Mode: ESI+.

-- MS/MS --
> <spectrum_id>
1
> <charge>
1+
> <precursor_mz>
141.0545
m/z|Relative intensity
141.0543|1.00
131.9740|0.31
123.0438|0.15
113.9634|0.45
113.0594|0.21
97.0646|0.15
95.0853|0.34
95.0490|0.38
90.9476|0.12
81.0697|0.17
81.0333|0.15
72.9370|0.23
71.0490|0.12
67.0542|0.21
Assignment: Neutral losses: CO to 113.0594, CO2 to 97.0646, CH2O2 to 95.0490, C2H2O3 to 67.0542. By mass alone: 123.0438 C7H7O2+, 113.0594 C6H9O2+, 97.0646 C6H9O+, 95.0490 C6H7O+, 81.0697 C6H9+, 81.0333 C5H5O+, 71.0490 C4H7O+, 67.0542 C5H7+. Formula: undetermined. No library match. Eluted at 112 s.

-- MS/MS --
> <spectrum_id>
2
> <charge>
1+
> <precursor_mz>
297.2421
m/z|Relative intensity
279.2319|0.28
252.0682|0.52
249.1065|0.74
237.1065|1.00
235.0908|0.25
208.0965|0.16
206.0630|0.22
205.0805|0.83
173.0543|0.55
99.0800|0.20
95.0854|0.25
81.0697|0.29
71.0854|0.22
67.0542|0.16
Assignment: Composition C18H33O3+; not identified further. Much of the strong signal is not assigned to this ion. Eluted at 112 s.

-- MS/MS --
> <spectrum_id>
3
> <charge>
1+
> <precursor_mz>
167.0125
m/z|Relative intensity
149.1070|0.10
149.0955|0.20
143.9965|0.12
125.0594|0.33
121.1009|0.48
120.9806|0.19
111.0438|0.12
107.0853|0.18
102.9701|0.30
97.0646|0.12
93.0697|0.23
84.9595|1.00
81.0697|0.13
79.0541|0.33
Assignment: Reads as calcium adduct ion (CaC5H7N2O2+). A better scan would help confirm this. Eluted at 114 s.

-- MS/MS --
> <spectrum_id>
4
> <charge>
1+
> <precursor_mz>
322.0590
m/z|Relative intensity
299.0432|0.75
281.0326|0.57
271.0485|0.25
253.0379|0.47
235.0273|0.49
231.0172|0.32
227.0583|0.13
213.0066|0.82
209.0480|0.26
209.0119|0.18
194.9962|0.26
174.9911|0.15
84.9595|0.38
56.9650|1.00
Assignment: Reads as calcium adduct ion (CaC13H16NO6+). Eluted at 115 s.

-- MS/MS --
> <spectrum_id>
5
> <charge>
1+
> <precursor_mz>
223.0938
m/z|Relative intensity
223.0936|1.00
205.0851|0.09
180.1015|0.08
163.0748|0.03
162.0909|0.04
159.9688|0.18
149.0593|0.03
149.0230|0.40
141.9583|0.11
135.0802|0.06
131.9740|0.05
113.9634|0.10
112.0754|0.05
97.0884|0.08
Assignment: Best ion formula, uncertain: C10H16NaO4+. A better scan would help confirm this. Eluted at 115 s.

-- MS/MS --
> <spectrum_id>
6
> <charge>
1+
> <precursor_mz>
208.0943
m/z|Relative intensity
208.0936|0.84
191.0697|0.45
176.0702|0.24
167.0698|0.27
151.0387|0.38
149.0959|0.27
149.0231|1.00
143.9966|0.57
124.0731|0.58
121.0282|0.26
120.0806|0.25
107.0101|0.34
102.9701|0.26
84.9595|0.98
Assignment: Composition C9H15NNaO3+; not identified further. Another ion of the same compound would help confirm this. Eluted at 116 s.

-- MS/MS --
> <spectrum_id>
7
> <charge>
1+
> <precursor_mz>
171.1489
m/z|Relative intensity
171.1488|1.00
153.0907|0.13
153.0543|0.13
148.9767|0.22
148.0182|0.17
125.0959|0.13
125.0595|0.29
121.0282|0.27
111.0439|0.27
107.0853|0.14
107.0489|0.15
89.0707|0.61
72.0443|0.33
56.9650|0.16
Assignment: Best ion formula, uncertain: C9H19N2O+. Eluted at 116 s.

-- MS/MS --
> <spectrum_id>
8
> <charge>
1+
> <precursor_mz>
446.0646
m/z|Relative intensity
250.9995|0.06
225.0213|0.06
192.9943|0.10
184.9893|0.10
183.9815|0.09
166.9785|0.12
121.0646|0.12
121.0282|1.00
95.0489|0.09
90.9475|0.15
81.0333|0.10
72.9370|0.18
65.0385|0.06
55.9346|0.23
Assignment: By mass alone: 121.0646 C8H9O+, 95.0489 C6H7O+, 81.0333 C5H5O+, 65.0385 C5H5+. Formula candidates: C19H16N3O8S+ 0.18. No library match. Eluted at 116 s.

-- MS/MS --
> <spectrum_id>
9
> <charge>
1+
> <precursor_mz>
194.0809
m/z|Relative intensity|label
179.0699|0.32|
178.0859|0.09|
161.0594|0.23|
151.0750|0.11|C9H11O2+
137.0595|0.12|C8H9O2+
133.0645|0.11|C9H9O+
125.0231|0.21|C6H5O3+
123.0438|0.39|C7H7O2+
97.0282|1.00|C5H5O2+
95.0490|0.67|C6H7O+
85.0282|0.11|C4H5O2+
81.0334|0.11|C5H5O+
79.0541|0.13|C6H7+
57.0337|0.25|C3H5O+
Assignment: Composition C10H12NO3+; not identified further. A better scan would help confirm this. Eluted at 117 s.

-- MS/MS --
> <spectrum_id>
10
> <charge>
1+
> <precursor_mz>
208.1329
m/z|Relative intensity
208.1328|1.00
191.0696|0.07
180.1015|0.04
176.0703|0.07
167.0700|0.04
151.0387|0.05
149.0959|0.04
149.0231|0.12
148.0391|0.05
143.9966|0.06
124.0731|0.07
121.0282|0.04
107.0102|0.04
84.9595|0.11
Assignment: Best ion formula, uncertain: C12H18NO2+. A better scan would help confirm this. Eluted at 118 s.

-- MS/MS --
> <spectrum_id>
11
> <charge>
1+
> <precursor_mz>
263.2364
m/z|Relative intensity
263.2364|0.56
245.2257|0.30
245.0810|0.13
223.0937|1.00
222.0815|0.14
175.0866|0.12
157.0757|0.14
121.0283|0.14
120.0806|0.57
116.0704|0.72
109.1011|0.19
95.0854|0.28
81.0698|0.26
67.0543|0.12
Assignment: Neutral losses: H2O to 245.2257. By mass alone: 109.1011 C8H13+, 95.0854 C7H11+, 81.0698 C6H9+, 67.0543 C5H7+. Formula: undetermined. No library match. Eluted at 118 s.

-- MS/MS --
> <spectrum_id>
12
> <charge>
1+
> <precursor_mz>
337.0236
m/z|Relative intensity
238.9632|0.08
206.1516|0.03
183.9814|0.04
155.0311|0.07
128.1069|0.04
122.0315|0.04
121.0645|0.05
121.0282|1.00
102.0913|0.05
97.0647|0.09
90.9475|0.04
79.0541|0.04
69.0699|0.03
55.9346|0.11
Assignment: Reads as iron adduct ion (FeC13H15NO6+). A better scan would help confirm this. Eluted at 118 s.

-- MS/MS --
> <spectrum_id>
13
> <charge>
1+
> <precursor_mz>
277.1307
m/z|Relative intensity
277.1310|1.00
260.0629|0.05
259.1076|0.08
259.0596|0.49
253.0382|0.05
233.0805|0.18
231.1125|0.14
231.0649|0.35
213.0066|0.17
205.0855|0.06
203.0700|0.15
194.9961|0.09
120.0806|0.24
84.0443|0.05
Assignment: Composition C16H18N2NaO+; not identified further. Another ion of the same compound would help confirm this. Eluted at 118 s.

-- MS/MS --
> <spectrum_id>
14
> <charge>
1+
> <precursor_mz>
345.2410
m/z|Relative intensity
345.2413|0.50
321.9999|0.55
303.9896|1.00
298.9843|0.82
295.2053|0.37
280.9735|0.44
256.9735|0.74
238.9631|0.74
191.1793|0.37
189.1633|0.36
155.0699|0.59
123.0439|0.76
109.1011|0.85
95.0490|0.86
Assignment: By mass alone: 155.0699 C8H11O3+, 123.0439 C7H7O2+, 109.1011 C8H13+, 95.0490 C6H7O+. Formula: undetermined. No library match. Eluted at 119 s.

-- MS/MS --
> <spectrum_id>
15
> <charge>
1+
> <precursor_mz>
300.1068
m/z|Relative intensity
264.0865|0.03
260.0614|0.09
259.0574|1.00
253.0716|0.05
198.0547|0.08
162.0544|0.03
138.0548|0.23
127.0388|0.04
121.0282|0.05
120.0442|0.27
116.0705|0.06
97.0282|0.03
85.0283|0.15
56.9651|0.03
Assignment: Ion C13H18NO7+, likely [M+H]+ of C13H17NO7; structure open. Much of the strong signal is not assigned to this ion. Eluted at 119 s.

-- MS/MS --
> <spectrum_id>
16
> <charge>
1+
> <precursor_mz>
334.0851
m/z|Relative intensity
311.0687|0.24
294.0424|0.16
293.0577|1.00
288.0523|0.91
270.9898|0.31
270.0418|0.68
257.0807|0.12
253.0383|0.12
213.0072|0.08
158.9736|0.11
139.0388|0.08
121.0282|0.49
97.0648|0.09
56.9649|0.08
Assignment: By mass alone: 139.0388 C7H7O3+, 97.0648 C6H9O+. Formula: undetermined. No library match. Eluted at 119 s.

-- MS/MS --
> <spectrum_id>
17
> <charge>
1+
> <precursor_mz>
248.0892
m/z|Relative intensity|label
248.0890|1.00|precursor
229.0815|0.16|
208.0940|0.16|
207.0988|0.24|
206.0786|0.09|C9H13NNaO3+
202.1069|0.32|
179.0312|0.28|C7H8NaO4+
161.0594|0.10|C10H9O2+
149.0596|0.10|C9H9O2+
144.0443|0.23|C9H6NO+
133.0646|0.12|C9H9O+
132.1017|0.10|
121.0283|0.18|C7H5O2+
86.0962|0.59|C5H12N+
Assignment: Ion C11H15NNaO4+, likely [M+Na]+ of C11H15NO4; structure open. Another ion of the same compound would help confirm this. Eluted at 120 s.

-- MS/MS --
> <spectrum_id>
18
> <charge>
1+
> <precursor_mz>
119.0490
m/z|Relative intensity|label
119.0490|0.63|precursor
95.0490|0.03|
92.0493|0.41|
91.0541|1.00|C7H7+
65.0386|0.09|C5H5+
Assignment: Composition C8H7O+; not identified further. Eluted at 122 s.
Possible structures for C8H8O2 [M+H-H2O]+ (probability): Phenylacetic acid, O=C(O)Cc1ccccc1 (0.30); other (0.70)

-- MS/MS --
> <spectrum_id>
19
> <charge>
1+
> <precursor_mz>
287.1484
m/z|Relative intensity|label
245.0766|0.03|
177.0544|0.03|
172.0061|0.02|
143.1178|0.03|
130.0650|0.37|
121.0280|0.04|C7H5O2+
116.0704|0.11|
114.0627|0.04|
113.0595|1.00|C6H9O2+
95.0492|0.02|
86.0964|0.04|
70.0651|0.02|
69.0335|0.08|C4H5O+
Assignment: Tentatively C=C(C)C(=O)OCCOCCOCCOC(=O)C(=C)C (C14H22O6, [M+H]+). A better scan would help confirm this. Eluted at 125 s.
Possible structures for C14H22O6 [M+H]+ (probability): C=C(C)C(=O)OCCOCCOCCOC(=O)C(=C)C (0.62); other (0.38)

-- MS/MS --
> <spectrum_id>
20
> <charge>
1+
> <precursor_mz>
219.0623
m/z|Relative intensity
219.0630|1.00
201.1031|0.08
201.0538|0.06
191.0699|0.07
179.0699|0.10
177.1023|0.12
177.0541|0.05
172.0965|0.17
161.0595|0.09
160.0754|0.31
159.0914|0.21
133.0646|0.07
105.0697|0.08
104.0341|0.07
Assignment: Best ion formula, uncertain: C10H12NaO4+. Eluted at 125 s.

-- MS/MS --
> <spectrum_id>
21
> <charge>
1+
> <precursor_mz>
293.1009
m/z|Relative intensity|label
293.1007|0.17|precursor
275.0908|0.36|C15H15O5+
258.0839|0.09|
257.0804|1.00|C15H13O4+
252.0918|0.09|
251.0885|0.40|
239.0697|0.06|C15H11O3+
231.1014|0.05|C14H15O3+
229.0857|0.22|C14H13O3+
223.0048|0.06|
213.0906|0.05|C14H13O2+
211.0754|0.04|C14H11O2+
201.0907|0.06|C13H13O2+
121.0280|0.03|
Assignment: [M+H]+ of C15H16O6; probably Altenuene, COc1cc(O)c2c(c1)C1=CC(O)C(O)CC1(C)OC2=O or a near isomer. Eluted at 125 s.
Possible structures for C15H16O6 [M+H]+ (probability): Altenuene, COc1cc(O)c2c(c1)C1=CC(O)C(O)CC1(C)OC2=O (0.48); other (0.52)

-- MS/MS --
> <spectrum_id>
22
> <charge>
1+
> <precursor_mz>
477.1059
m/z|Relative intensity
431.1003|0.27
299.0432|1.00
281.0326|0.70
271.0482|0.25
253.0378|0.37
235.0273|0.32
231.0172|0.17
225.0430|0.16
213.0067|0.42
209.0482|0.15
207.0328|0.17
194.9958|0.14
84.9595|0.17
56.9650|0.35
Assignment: Reads as metal adduct ion. Eluted at 127 s.

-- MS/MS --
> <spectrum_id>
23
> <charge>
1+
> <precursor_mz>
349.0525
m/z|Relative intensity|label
349.0523|1.00|precursor
331.2269|0.04|
321.0248|0.02|
317.1481|0.02|
303.0154|0.07|
284.0206|0.02|
221.1168|0.03|
219.0623|0.24|C10H12NaO4+
141.0543|0.03|C7H9O3+
123.0439|0.04|C7H7O2+
121.0282|0.04|C7H5O2+
109.1012|0.04|
95.0488|0.03|C6H7O+
81.0698|0.04|C6H9+
Assignment: Best ion formula, uncertain: C14H14NaO9+. Eluted at 127 s.

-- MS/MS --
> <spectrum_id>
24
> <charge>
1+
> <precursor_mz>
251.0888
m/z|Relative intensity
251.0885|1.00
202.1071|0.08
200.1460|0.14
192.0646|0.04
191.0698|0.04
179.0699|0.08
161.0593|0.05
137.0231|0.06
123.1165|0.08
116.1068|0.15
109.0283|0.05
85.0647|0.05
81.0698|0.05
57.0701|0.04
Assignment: By mass alone: 123.1165 C9H15+, 116.1068 C6H14NO+, 109.0283 C6H5O2+, 85.0647 C5H9O+, 81.0698 C6H9+, 57.0701 C4H9+. Formula: undetermined. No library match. Eluted at 127 s.

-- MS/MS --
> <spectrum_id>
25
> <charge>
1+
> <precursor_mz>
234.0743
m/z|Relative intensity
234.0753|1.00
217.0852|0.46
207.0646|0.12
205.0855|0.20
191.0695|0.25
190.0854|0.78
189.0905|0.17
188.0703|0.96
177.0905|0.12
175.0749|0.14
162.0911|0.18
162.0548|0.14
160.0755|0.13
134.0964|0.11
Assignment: Neutral losses: HCN to 207.0646, HNCO to 191.0695, CO2 to 190.0854. By mass alone: 134.0964 C9H12N+. Formula: undetermined. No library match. Eluted at 127 s.

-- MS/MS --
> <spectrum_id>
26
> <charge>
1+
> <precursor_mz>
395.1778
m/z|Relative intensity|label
395.1778|1.00|precursor
317.1463|0.05|C15H22N2NaO4+
305.1450|0.02|
288.1397|0.04|
287.1362|0.30|C14H20N2NaO3+
275.1363|0.10|C13H20N2NaO3+
268.1147|0.04|C11H19NNaO5+
246.1329|0.09|C11H20NO5+
217.0384|0.02|
216.0866|0.04|C9H14NO5+
161.0594|0.02|C10H9O2+
121.0281|0.02|C7H5O2+
113.0208|0.25|C3H6NaO3+
95.0489|0.05|C6H7O+
Assignment: Best ion formula, uncertain: C17H28N2NaO7+. Eluted at 128 s.

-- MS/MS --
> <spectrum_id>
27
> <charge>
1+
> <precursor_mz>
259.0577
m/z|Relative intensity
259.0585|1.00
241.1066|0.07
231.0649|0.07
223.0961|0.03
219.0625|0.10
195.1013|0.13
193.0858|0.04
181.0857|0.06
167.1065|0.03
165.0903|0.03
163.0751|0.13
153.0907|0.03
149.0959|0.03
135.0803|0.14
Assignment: By mass alone: 135.0803 C9H11O+. Formula: undetermined. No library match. Eluted at 128 s.

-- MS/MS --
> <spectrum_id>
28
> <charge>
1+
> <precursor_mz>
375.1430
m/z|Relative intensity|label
179.0698|0.25|C10H11O3+
161.0594|0.86|C10H9O2+
135.0439|0.28|C8H7O2+
133.0647|0.39|C9H9O+
123.0802|0.28|C8H11O+
121.0280|0.21|C7H5O2+
119.0490|0.92|C8H7O+
107.0490|0.28|C7H7O+
105.0698|0.52|C8H9+
95.0490|1.00|C6H7O+
93.0698|0.20|C7H9+
91.0541|0.26|C7H7+
81.0335|0.21|C5H5O+
79.0541|0.28|C6H7+
Assignment: Best ion formula, uncertain: C20H23O7+. Eluted at 128 s.

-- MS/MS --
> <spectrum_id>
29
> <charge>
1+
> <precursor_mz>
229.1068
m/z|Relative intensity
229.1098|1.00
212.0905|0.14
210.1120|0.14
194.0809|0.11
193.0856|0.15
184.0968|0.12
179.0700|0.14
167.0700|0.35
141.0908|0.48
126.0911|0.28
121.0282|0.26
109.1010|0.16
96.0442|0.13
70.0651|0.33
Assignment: Neutral losses: 2 H2O to 193.0856. By mass alone: 141.0908 C8H13O2+, 126.0911 C7H12NO+, 109.1010 C8H13+, 96.0442 C5H6NO+, 70.0651 C4H8N+. Formula: undetermined. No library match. Eluted at 129 s.

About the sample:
Mass spectrometer: Q Exactive
Run type: pooled QC
Method: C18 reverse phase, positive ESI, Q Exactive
Project: Chemical and Genetic Fungal Diversity
Tags: LCMS, ALTERNARIA
